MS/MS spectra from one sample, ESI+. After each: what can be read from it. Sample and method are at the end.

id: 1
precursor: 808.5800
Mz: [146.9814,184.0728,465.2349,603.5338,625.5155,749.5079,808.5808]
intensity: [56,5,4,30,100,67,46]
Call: Mass differences fit C3H9N to 749.5079. Best ion formula, uncertain: C44H84NNaO8P+. Likely class: Glycerophospholipids. RT = 1233 s

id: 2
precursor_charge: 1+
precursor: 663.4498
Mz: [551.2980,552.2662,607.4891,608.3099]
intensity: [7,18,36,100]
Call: The ion is C42H64O4P+. A better scan would help confirm this. Some main peaks are unassigned, so the spectrum may be mixed. RT = 1244 s

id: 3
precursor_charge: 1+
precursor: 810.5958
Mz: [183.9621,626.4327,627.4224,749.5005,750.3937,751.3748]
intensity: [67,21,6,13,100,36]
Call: Best ion formula, uncertain: C46H85NO8P+. Some main peaks are unassigned, so the spectrum may be mixed. RT = 1235 s

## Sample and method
Source: Homo sapiens
Instrument: LTQ Velos ETD
Study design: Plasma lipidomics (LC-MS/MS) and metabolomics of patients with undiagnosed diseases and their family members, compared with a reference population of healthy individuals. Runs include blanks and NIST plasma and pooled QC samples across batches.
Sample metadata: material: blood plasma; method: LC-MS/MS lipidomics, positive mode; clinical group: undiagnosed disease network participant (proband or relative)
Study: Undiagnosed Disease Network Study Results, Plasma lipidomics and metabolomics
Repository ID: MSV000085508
